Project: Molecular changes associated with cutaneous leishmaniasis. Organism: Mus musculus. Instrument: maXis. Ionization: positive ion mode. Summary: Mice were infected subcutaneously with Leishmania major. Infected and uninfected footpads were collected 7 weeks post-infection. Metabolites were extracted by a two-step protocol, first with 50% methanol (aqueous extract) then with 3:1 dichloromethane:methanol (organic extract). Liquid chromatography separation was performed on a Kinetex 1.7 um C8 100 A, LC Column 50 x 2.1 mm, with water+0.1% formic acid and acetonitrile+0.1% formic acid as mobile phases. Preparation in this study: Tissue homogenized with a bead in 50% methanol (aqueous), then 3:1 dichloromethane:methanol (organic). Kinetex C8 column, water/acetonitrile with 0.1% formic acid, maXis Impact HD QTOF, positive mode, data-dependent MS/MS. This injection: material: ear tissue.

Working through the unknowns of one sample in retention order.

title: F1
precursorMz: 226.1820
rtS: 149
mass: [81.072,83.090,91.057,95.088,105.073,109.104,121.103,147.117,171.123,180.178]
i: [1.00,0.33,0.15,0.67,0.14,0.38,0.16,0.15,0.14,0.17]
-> Ion formula C13H24NO2+; adduct and structure open. A better scan would help confirm this. Some main peaks are unassigned, so the spectrum may be mixed.

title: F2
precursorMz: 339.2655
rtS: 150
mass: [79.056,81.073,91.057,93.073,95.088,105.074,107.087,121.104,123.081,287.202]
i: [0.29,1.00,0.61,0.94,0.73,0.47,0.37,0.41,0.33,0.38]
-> Low-mass fragments fit 107.087 C8H11+.

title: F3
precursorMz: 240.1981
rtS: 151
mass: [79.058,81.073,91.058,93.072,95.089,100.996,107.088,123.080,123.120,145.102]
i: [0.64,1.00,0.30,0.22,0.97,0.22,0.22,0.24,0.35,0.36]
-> Not annotated.

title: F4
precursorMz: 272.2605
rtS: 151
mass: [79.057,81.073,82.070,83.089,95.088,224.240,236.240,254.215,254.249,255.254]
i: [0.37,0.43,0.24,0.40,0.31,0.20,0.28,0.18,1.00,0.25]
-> Tentative composition C16H34NO2+. A better scan would help confirm this. Some main peaks are unassigned, so the spectrum may be mixed.

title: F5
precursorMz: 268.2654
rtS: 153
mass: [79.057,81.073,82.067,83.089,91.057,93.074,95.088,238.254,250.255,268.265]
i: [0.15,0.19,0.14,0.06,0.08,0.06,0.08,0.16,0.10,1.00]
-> Losses from the precursor: H2O to 250.255, CH2O to 238.254.

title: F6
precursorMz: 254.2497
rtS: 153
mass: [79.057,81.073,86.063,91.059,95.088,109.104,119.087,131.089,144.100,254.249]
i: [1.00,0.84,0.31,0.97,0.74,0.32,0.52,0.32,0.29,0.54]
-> Unassigned.

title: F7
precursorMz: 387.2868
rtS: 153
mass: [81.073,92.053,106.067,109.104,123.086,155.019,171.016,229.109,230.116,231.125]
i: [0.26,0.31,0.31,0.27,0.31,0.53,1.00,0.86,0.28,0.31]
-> Unknown.

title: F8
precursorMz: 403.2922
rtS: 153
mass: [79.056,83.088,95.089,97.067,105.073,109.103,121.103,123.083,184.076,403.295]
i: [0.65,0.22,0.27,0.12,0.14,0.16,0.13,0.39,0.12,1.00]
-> Tentative composition C22H40N2NaO3+. This ion alone may not settle the call. Some main peaks are unassigned, so the spectrum may be mixed.

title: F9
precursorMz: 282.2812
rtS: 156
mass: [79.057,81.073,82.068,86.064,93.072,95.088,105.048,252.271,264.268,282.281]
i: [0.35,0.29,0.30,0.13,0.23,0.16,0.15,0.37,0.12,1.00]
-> Tentative composition C18H36NO+. Some main peaks are unassigned, so the spectrum may be mixed.

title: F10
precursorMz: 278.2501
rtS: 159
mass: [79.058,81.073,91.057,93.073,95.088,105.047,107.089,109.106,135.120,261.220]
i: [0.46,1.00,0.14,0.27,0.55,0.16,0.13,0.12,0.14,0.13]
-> Ion formula C18H32NO+; adduct and structure open. Some main peaks are unassigned, so the spectrum may be mixed.

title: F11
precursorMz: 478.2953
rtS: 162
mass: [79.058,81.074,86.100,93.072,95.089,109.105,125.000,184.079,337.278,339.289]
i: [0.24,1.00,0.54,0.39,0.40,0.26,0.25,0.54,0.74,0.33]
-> Tentative composition C23H45NO7P+. Some main peaks are unassigned, so the spectrum may be mixed.

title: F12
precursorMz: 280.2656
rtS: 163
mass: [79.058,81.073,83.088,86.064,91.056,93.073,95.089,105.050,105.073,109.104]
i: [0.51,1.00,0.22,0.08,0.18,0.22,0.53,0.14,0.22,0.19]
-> Tentative composition C18H34NO+. A better scan would help confirm this. Some main peaks are unassigned, so the spectrum may be mixed.

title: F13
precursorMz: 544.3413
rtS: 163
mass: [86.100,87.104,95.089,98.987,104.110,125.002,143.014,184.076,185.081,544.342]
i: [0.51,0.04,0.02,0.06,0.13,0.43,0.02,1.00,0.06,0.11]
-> Tentatively the lipid LPC 20:4 (C28H50NO7P, [M+H]+).
Peak formulas, by exact mass: m/z 184.076 C12H10NO+

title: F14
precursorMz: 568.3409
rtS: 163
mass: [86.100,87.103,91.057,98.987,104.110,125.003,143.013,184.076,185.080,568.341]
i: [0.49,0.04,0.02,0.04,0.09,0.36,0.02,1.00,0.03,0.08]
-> Tentatively the lipid LPC 22:6 (C30H50NO7P, [M+H]+).
Peak formulas, by exact mass: m/z 184.076 C12H10NO+; m/z 568.341 precursor

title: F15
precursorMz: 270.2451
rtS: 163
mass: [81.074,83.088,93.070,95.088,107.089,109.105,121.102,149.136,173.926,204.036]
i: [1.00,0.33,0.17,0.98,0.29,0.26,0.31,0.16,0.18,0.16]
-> Tentative composition C16H32NO2+. A better scan would help confirm this. Some main peaks are unassigned, so the spectrum may be mixed.

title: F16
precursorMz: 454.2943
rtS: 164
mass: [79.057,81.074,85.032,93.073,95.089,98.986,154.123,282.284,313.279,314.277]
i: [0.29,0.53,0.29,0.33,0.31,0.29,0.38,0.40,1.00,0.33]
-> Tentative composition C21H45NO7P+. Some main peaks are unassigned, so the spectrum may be mixed.

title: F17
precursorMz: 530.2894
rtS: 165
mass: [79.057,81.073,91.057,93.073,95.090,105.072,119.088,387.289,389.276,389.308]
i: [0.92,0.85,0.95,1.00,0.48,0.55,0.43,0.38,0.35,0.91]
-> Ion formula C26H45NO8P+; adduct and structure open. Some main peaks are unassigned, so the spectrum may be mixed.

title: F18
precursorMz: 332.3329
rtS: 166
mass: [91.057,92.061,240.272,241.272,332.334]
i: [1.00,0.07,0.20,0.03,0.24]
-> Tentative composition C23H42N+. A better scan would help confirm this. Some main peaks are unassigned, so the spectrum may be mixed.

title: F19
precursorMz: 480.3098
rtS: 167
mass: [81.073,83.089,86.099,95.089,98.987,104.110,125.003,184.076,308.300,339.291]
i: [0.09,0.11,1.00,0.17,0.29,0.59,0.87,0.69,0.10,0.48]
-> Ion formula C23H47NO7P+; adduct and structure open. A better scan would help confirm this.
Peak formulas, by exact mass: m/z 184.076 C12H10NO+; m/z 339.291 C21H39O3+

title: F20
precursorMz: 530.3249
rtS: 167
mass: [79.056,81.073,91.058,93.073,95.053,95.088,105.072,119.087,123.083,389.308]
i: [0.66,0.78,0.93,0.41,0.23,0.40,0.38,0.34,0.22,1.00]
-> Tentative composition C27H49NO7P+. A better scan would help confirm this. Some main peaks are unassigned, so the spectrum may be mixed.

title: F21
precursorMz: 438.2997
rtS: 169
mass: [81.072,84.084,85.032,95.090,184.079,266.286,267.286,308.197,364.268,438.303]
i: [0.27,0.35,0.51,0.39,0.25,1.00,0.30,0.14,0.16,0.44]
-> Tentatively the lipid LPE O-16:1 (C21H44NO6P, [M+H]+).

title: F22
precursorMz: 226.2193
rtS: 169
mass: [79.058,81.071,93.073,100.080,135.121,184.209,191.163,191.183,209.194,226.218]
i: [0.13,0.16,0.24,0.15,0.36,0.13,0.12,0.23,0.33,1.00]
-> Losses from the precursor: NH3 to 209.194, H2O + NH3 to 191.183, C2H2O to 184.209.

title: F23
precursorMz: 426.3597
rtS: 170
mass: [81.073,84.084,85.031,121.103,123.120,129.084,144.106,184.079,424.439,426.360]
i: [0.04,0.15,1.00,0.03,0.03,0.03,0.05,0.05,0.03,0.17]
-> Ion formula C25H48NO4+; adduct and structure open. A better scan would help confirm this. Some main peaks are unassigned, so the spectrum may be mixed.

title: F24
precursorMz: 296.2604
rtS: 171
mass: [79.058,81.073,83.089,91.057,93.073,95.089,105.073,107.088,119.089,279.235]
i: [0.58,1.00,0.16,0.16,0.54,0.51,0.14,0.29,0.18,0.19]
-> Tentative composition C18H34NO2+. A better scan would help confirm this. Some main peaks are unassigned, so the spectrum may be mixed.

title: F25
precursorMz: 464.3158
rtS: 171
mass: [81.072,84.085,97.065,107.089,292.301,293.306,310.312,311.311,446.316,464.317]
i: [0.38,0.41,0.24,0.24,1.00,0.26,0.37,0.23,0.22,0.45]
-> Ion formula C23H47NO6P+; adduct and structure open. A better scan would help confirm this. Some main peaks are unassigned, so the spectrum may be mixed.

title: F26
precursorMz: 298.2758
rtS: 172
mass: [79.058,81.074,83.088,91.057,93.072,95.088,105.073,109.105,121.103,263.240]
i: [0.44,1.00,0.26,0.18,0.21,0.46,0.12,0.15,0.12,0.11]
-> Tentative composition C18H36NO2+. A better scan would help confirm this. Some main peaks are unassigned, so the spectrum may be mixed.

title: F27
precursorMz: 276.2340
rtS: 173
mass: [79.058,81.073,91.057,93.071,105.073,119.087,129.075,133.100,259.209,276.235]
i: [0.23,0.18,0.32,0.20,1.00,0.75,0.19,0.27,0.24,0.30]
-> Tentative composition C18H30NO+. This spectrum alone may not be enough to confirm it. Some main peaks are unassigned, so the spectrum may be mixed.

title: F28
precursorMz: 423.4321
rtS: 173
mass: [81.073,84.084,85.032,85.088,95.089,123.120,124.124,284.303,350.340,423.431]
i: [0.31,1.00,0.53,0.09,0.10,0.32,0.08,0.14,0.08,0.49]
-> Tentative composition C27H55N2O+. Some main peaks are unassigned, so the spectrum may be mixed.

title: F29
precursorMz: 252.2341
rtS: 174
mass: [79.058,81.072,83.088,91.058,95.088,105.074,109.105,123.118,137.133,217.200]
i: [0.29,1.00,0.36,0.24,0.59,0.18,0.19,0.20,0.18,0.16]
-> Tentative composition C16H30NO+. A better scan would help confirm this. Some main peaks are unassigned, so the spectrum may be mixed.

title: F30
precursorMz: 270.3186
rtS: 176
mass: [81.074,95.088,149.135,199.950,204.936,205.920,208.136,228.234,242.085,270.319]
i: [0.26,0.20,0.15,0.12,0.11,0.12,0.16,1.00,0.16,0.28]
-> Unknown.

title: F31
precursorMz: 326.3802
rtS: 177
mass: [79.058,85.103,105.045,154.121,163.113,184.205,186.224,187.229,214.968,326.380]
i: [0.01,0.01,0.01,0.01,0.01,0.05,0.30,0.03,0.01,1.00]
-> Ion formula C22H48N+; adduct and structure open. A better scan would help confirm this.

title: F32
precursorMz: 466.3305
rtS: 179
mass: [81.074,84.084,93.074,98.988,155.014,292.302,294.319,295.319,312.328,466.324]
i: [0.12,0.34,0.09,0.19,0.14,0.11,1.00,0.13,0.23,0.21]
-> Ion formula C23H49NO6P+; adduct and structure open.

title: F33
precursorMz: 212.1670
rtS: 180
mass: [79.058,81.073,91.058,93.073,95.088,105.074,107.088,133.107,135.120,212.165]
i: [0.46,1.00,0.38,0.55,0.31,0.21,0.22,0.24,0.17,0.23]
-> No annotation.

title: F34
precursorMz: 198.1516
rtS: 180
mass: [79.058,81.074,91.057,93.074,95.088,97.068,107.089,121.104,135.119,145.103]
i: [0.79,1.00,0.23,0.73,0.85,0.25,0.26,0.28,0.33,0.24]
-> Losses from the precursor: C3H9NO2 to 107.089.
